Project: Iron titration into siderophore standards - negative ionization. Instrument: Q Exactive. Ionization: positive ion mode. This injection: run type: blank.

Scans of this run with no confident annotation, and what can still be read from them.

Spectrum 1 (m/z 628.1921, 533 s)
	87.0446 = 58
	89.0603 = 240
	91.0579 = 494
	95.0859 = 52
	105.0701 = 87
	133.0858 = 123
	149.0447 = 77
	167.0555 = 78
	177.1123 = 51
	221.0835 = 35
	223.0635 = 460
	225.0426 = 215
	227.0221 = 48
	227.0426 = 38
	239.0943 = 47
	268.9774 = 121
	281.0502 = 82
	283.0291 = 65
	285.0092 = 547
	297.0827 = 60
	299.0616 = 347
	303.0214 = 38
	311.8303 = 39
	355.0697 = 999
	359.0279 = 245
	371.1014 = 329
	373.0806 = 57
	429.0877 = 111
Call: Reads as siloxane background ion. Estimated probability 0.95.

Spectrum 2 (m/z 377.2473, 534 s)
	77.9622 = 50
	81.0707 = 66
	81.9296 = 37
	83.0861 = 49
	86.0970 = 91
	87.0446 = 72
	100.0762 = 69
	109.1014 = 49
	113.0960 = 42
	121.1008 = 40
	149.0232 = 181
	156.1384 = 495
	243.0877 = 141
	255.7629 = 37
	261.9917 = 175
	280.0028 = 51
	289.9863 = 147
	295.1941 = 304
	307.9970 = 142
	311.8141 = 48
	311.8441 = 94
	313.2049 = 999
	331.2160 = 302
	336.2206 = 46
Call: Low-mass fragments fit 156.1384 C9H18NO+, 100.0762 C5H10NO+, 87.0446 C4H7O2+, 86.0970 C5H12N+, 81.0707 C6H9+.

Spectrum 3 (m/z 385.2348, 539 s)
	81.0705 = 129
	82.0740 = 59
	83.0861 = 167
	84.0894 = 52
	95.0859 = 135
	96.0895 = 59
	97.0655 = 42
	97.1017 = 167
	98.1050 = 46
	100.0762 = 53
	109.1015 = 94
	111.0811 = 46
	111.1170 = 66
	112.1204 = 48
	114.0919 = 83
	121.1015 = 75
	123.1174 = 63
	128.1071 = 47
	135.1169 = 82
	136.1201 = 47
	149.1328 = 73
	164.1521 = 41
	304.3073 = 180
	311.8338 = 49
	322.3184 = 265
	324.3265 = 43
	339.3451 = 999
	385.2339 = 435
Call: Low-mass fragments fit 109.1015 C8H13+, 97.1017 C7H13+, 95.0859 C7H11+, 83.0861 C6H11+, 81.0705 C6H9+.

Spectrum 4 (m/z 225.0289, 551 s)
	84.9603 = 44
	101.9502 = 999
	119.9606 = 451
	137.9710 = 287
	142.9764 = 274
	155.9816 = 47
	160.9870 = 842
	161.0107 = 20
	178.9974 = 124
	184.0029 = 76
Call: Reads as inorganic or metal-containing ion. Estimated probability 0.80.

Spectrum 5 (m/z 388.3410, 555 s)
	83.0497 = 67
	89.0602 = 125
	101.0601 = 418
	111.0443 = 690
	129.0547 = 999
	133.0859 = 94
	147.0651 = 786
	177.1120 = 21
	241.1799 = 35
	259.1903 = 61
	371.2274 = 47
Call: Low-mass fragments fit 129.0547 C6H9O3+, 111.0443 C6H7O2+, 101.0601 C5H9O2+, 89.0602 C4H9O2+, 83.0497 C5H7O+. Ranked ion formulas (unconfirmed): C22H46NO4+, score 0.86.

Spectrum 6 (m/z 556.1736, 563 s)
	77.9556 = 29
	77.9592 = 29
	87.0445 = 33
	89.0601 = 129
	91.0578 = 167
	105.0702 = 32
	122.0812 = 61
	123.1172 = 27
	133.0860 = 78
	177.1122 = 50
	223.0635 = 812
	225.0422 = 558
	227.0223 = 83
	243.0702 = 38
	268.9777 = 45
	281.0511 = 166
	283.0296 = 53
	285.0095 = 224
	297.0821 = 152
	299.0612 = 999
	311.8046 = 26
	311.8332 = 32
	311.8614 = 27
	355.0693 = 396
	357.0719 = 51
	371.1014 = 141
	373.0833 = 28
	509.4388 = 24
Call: Low-mass fragments fit 133.0860 C6H13O3+, 122.0812 C4H12NO3+, 89.0601 C4H9O2+.

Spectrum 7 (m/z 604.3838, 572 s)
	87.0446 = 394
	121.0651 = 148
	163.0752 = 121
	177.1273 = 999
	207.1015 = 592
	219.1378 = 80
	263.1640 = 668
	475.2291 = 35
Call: Likely Cc1cc(CCC(=O)OCCOCCOCCOC(=O)CCc2cc(C)c(O)c(C(C)(C)C)c2)cc(C(C)(C)C)c1O (C34H50O8, [M+NH4]+). Class: Benzene and substituted derivatives. Estimated probability 0.85.
Chance of each structure for C34H50O8 [M+NH4]+: Cc1cc(CCC(=O)OCCOCCOCCOC(=O)CCc2cc(C)c(O)c(C(C)(C)C)c2)cc(C(C)(C)C)c1O: 85% | none of these: 15%

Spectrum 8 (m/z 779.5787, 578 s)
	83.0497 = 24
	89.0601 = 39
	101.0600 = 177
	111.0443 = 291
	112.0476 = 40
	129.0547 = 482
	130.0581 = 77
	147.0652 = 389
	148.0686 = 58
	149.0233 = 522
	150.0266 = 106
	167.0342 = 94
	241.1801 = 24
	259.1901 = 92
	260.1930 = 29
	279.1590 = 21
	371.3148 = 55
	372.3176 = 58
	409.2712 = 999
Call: Low-mass fragments fit 129.0547 C6H9O3+, 111.0443 C6H7O2+, 101.0600 C5H9O2+.

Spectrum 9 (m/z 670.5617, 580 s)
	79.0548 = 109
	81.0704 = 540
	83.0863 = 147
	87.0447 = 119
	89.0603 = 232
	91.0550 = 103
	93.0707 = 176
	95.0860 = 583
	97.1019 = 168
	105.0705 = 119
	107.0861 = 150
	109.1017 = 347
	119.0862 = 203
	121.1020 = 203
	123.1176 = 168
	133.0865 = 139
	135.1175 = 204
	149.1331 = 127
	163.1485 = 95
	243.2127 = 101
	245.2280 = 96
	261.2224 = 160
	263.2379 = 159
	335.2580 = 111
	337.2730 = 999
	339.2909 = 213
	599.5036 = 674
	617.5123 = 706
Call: Ion formula C39H76NO7+; adduct and structure open. Estimated probability 0.96.

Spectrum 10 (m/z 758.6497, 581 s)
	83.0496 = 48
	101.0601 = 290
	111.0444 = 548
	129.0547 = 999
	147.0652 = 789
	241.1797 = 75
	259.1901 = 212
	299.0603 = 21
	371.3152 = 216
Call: Likely Di(2-ethylhexyl) adipate, CCCCC(CC)COC(=O)CCCCC(=O)OCC(CC)CCCC (C22H42O4, [2M+NH4]+). Class: Fatty Acyls. Another ion of the same compound would help confirm this. Estimated probability 0.84.

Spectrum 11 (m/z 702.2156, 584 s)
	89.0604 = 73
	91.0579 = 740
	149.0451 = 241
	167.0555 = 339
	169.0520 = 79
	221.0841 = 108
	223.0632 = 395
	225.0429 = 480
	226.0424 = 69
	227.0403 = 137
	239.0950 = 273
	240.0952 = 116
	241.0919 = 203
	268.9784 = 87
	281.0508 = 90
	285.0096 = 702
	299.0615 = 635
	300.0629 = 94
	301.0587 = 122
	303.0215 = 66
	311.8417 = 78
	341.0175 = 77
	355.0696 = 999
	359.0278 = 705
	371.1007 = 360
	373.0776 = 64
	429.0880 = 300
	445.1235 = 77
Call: Reads as siloxane background ion. Estimated probability 0.95.

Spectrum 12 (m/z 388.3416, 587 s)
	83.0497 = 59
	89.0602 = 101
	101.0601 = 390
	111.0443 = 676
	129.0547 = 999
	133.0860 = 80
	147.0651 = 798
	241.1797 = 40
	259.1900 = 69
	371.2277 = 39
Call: Ion formula C22H46NO4+; adduct and structure open. Class: Fatty Acyls. A better scan would help confirm this. Estimated probability 0.97.

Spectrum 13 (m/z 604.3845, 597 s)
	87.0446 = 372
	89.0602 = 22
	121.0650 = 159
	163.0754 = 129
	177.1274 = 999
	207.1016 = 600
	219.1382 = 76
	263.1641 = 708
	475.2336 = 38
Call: Likely Cc1cc(CCC(=O)OCCOCCOCCOC(=O)CCc2cc(C)c(O)c(C(C)(C)C)c2)cc(C(C)(C)C)c1O (C34H50O8, [M+NH4]+). Class: Benzene and substituted derivatives. Estimated probability 0.85.
Chance of each structure for C34H50O8 [M+NH4]+: Cc1cc(CCC(=O)OCCOCCOCCOC(=O)CCc2cc(C)c(O)c(C(C)(C)C)c2)cc(C(C)(C)C)c1O: 85% | none of these: 15%

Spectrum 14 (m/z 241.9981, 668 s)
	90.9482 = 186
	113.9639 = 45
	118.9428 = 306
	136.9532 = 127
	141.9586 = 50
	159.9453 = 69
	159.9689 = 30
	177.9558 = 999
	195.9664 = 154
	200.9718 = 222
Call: Reads as inorganic or metal-containing ion. Estimated probability 0.80.

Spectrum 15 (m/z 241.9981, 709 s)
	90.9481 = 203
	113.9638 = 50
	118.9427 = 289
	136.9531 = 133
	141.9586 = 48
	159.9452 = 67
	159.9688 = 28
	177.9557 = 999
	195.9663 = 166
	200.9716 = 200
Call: Reads as inorganic or metal-containing ion. Estimated probability 0.80.
